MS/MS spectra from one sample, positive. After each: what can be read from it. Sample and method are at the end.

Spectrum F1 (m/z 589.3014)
DOMINANT (>50%):
301.1526
MAJOR (15-50%):
302.1536
MINOR (4-15%):
184.8882; 253.1019 [C13H17O5+]; 265.1358 [C10H21N2O6+]; 299.1404 [C22H19O+]; 363.2444; 587.4830
ID: Likely formula C33H40N4O6 ([M+H]+, ion C33H41N4O6+). Eluted at 9.1 min.
Candidates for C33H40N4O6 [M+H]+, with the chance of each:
- 0.25 CCC1=C(C)C(=Cc2[nH]c(Cc3[nH]c(C=C4NC(=O)C(CC)=C4C)c(C)c3CCC(=O)O)c(CCC(=O)O)c2C)NC1=O
- 0.20 CCC1=C(C)C(=Cc2[nH]c(Cc3[nH]c(C=C4NC(=O)C(C)=C4CC)c(C)c3CCC(=O)O)c(CCC(=O)O)c2C)NC1=O
- 0.06 CCC1=C(C)C(=O)N=C1Cc1[nH]c(Cc2[nH]c(CC3=NC(=O)C(C)=C3CC)c(C)c2CCC(=O)O)c(CCC(=O)O)c1C
- 0.04 CCC1=C(C)C(=O)NC1=Cc1[nH]c(Cc2[nH]c(CC3=NC(=O)C(C)=C3CC)c(CCC(=O)O)c2C)c(C)c1CCC(=O)O
- 0.45 not listed

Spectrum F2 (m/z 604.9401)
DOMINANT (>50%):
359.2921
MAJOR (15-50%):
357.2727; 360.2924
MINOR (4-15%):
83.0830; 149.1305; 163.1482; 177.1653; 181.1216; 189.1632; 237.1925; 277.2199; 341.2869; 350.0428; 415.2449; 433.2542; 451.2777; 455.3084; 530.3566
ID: Fragments with one fitting formula: 163.1482 C12H19+, 83.0830 C6H11+. Eluted at 7.0 min.

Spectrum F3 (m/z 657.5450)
DOMINANT (>50%):
357.2780 [C24H37O2+]
MAJOR (15-50%):
358.2791
MINOR (4-15%):
149.1309 [C11H17+]; 195.1407; 209.1479; 229.1914 [C17H25+]; 338.9760; 339.2652 [C24H35O+]
ID: Best ion formula, uncertain: C42H73O5+. This ion alone may not settle the call. Eluted at 9.6 min.

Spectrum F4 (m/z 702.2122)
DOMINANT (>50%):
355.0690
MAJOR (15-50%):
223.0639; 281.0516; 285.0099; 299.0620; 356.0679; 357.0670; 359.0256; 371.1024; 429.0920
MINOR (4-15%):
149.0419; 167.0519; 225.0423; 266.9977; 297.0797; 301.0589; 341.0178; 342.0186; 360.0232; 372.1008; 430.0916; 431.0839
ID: Ranked ion formulas (unconfirmed): C30H41NO16P+ (100% of fragment height). Eluted at 9.5 min.

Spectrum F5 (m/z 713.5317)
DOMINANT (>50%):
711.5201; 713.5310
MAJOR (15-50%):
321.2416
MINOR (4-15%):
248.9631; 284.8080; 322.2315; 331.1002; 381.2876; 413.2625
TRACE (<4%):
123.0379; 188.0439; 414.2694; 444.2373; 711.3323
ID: Best ion formula, uncertain: C44H73O7+. This ion alone may not settle the call. Eluted at 9.0 min.

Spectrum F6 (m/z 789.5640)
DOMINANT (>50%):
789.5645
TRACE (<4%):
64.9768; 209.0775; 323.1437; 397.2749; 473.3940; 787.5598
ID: Ion formula C48H78NaO7+; adduct and structure open. This ion alone may not settle the call. Eluted at 9.0 min.

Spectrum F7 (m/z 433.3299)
DOMINANT (>50%):
255.2101 [C19H27+]; 273.2196 [C19H29O+]
MAJOR (15-50%):
147.1157 [C11H15+]; 161.1310 [C12H17+]; 256.2136
MINOR (4-15%):
85.0635 [C5H9O+]; 105.0673 [C8H9+]; 121.0998 [C9H13+]; 145.0993 [C11H13+]; 159.1153 [C12H15+]; 173.1311 [C13H17+]; 199.1499; 201.1642; 274.2248; 357.2770 [C24H37O2+ (loss of C3H8O2)]; 415.3199 [C27H43O3+ (loss of H2O)]; 433.3287 [C27H45O4+ (precursor)]
TRACE (<4%):
107.0845; 113.0577; 119.0849; 135.1139; 213.1642
ID: Tentatively Barbourgenin, CC1C2C(CC3C4CCC5CC(O)CCC5(C)C4CCC32C)OC12CCC(CO)CO2 or a related isomer (C27H44O4, [M+H]+). Eluted at 7.0 min.

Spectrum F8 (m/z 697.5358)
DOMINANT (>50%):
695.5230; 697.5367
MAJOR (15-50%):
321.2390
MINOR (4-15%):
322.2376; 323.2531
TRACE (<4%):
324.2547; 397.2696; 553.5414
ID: Best ion formula, uncertain: C42H74NaO6+. This ion alone may not settle the call. Eluted at 9.9 min.

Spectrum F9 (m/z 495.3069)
DOMINANT (>50%):
98.9828 [H4O4P+]; 155.0092 [C3H8O5P+]
MAJOR (15-50%):
449.2574 [C22H42O7P+ (loss of C2H6O)]
MINOR (4-15%):
81.0670; 95.0841 [C7H11+]; 109.1003 [C8H13+]; 123.1151 [C9H15+]; 229.0498; 305.2820 [C21H37O+]; 309.0789; 413.2325; 414.2530; 431.2487 [C22H40O6P+ (loss of C2H8O2)]; 451.2634; 468.1278
TRACE (<4%):
186.9176
ID: Tentatively the lipid LPG O-18:2 (C24H47O8P, [M+H]+). Eluted at 7.1 min.

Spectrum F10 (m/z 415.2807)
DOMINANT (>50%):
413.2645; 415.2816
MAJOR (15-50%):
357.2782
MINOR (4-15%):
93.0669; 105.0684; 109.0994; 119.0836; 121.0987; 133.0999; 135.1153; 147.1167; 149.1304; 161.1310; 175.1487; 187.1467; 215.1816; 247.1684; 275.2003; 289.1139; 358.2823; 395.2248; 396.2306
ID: Ion formula C24H40NaO4+; adduct and structure open. Eluted at 6.0 min.

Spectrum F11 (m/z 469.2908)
DOMINANT (>50%):
98.9829 [H4O4P+]; 155.0098
MAJOR (15-50%):
421.2682 [C21H42O6P+ (loss of CH4O2)]
MINOR (4-15%):
83.0840 [C6H11+]; 156.0121; 157.0131; 173.0213; 229.0488; 422.2760; 451.2797 [C22H44O7P+ (loss of H2O)]
TRACE (<4%):
194.1142; 209.0857; 429.3068
ID: Tentatively the lipid LPG O-16:1 (C22H45O8P, [M+H]+). Eluted at 6.9 min.

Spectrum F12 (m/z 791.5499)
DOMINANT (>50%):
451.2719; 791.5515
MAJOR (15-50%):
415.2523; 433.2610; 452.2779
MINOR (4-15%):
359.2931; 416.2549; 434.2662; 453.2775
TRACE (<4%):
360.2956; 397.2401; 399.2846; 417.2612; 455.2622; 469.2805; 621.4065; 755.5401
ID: Best ion formula, uncertain: C48H80KO6+. This ion alone may not settle the call. Eluted at 6.9 min.

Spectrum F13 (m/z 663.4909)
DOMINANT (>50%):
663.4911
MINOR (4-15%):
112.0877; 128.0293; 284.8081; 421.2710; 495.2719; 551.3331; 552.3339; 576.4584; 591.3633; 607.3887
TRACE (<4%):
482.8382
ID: Ion formula C36H68N2NaO7+; adduct and structure open. A better scan would help confirm this. Eluted at 10.0 min.

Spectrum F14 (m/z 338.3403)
DOMINANT (>50%):
69.0684 [C5H9+]; 81.0693 [C6H9+]; 83.0841 [C6H11+]; 93.0679 [C7H9+]; 95.0843 [C7H11+]; 97.0639 [C6H9O+]; 100.0745 [C5H10NO+]; 109.1000 [C8H13+]; 135.1163 [C10H15+]
MAJOR (15-50%):
79.0530 [C6H7+]; 83.0476 [C5H7O+]; 86.0601 [C4H8NO+]; 97.0996 [C7H13+]; 107.0840 [C8H11+]; 108.0874; 111.0788 [C7H11O+]; 111.1144 [C8H15+]; 114.0906 [C6H12NO+]; 114.1266 [C7H16N+]; 121.0983; 125.0934 [C8H13O+]; 139.1117 [C9H15O+]
ID: Likely formula C22H43NO ([M+H]+, ion C22H44NO+). Eluted at 9.7 min.

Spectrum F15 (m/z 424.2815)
DOMINANT (>50%):
252.2679 [C17H34N+]
MAJOR (15-50%):
253.2700; 270.2747 [C17H36NO+]
MINOR (4-15%):
98.0947 [C6H12N+]; 155.0109; 254.2795 [C17H36N+]; 271.0148; 350.2437 [C17H37NO4P+ (loss of C3H6O2)]; 406.2700 [C20H41NO5P+ (loss of H2O)]; 424.2762 [C20H43NO6P+ (precursor)]
ID: Probably LPE O-15:1, C20H42NO6P, as [M+H]+. Eluted at 6.2 min.

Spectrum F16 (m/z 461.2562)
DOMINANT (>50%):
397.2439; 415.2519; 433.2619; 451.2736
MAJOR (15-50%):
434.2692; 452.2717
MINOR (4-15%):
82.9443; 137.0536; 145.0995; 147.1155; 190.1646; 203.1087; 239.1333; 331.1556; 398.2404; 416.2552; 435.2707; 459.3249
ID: Mass differences fit CO to 433.2619. Fragments with one fitting formula: 147.1155 C11H15+. Eluted at 7.0 min.

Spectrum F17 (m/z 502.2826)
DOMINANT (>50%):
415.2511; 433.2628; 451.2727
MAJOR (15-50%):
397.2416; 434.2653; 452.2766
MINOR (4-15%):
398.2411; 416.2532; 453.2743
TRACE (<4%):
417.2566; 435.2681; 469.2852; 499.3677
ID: Ranked ion formulas (unconfirmed): C25H44NO7S+ (90% of fragment height). Eluted at 6.9 min.

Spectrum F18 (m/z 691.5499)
DOMINANT (>50%):
355.2619 [C24H35O2+]
MAJOR (15-50%):
337.2519; 356.2683
MINOR (4-15%):
131.0850 [C10H11+]; 161.1333; 207.1395; 226.9531; 229.1651; 237.1583; 245.1577; 247.2465; 261.1847 [C17H25O2+]; 267.1181 [C14H19O5+]; 309.2574 [C23H33+]; 319.2454 [C17H35O5+]; 373.2732 [C24H37O3+]; 673.5581
ID: Likely formula C42H74O7 ([M+H]+, ion C42H75O7+). Eluted at 8.9 min.
Candidates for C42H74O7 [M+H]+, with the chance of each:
- 0.17 CCCCCCC(O)CCCCCCCCCCC(=O)OC1CCC2(C)C(C1)CC(O)C1C2CC(O)C2(C)C(C(C)CCC(=O)O)CCC12 (in silico)
- 0.04 CCCCCCC(CCCCCCCCCCC(=O)O)OC(=O)CCC(C)C1CCC2C3C(O)CC4CC(O)CCC4(C)C3CC(O)C12C (in silico)
- 0.79 not listed

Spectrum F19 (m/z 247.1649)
DOMINANT (>50%):
124.0862 [C6H10N3+]
MAJOR (15-50%):
148.0869 [C8H10N3+ (loss of C4H9N3)]
MINOR (4-15%):
66.0328 [C4H4N+]; 76.9313; 83.0598 [C4H7N2+]; 107.0559; 125.0877; 149.0844
TRACE (<4%):
60.9281
ID: Best ion formula, uncertain: C12H19N6+. Eluted at 9.8 min.

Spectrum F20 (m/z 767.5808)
DOMINANT (>50%):
357.2789 [C24H37O2+]
MAJOR (15-50%):
358.2809
MINOR (4-15%):
355.2610 [C24H35O2+]; 356.2594; 373.2801; 374.2774; 714.5623; 729.5466; 765.5090
ID: Tentatively CC(CCC(=O)OC1CCC2(C)C(CCC3C2CC(O)C2(C)C(C(C)CCC(=O)O)CCC32)C1)C1CCC2C3CCC4CC(O)CCC4(C)C3CC(O)C12C or a related isomer (C48H78O7, [M+H]+). Class: Steroids and steroid derivatives. A better scan would help confirm this. Eluted at 8.6 min.
Candidates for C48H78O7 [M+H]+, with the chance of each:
- 0.10 CC(CCC(=O)OC1CCC2(C)C(C1)CC(O)C1C2CCC2(C)C(C(C)CCC(=O)O)CCC12)C1CCC2C3C(O)CC4CC(O)CCC4(C)C3CCC12C
- 0.07 CC(CCC(=O)OC1CCC2(C)C(CCC3C2CC(O)C2(C)C(C(C)CCC(=O)O)CCC32)C1)C1CCC2C3CCC4CC(O)CCC4(C)C3CC(O)C12C
- 0.03 CC(CCC(=O)O)C1CCC2C3C(O)CC4CC(OC(=O)CCC(C)C5CCC6C7CCC8CC(O)CCC8(C)C7CC(O)C56C)CCC4(C)C3CCC12C
- 0.03 CC(CCC(=O)OC1CCC2(C)C(C1)CC(O)C1C2CCC2(C)C(C(C)CCC(=O)O)CCC12)C1CCC2C3CC(O)C4CC(O)CCC4(C)C3CCC12C
- 0.03 CC(CCC(=O)OC1CC2CC(O)CCC2(C)C2CCC3(C)C(C(C)CCC(=O)O)CCC3C12)C1CCC2C3C(O)CC4CC(O)CCC4(C)C3CCC12C
- 0.74 not listed

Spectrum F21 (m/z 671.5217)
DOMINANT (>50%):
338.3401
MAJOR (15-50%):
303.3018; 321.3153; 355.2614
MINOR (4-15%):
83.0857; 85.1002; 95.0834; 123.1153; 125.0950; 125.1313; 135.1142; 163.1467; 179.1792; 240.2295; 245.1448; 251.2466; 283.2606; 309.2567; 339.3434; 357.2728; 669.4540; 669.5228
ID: Fragments with one fitting formula: 125.1313 C9H17+, 85.1002 C6H13+, 83.0857 C6H11+. Eluted at 9.3 min.

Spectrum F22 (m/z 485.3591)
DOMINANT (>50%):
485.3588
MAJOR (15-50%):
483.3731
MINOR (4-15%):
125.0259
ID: Ion formula C29H50NaO4+; adduct and structure open. This ion alone may not settle the call. Eluted at 8.4 min.

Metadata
Sample origin: Homo sapiens
Instrument: maXis
Preparation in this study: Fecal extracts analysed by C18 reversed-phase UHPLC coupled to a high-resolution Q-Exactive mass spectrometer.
Clinical group: Crohn's disease
Material: feces
Data set: IBD Severity Part 2 Human Samples
Tags: Human, IBD, Fecal, Serum
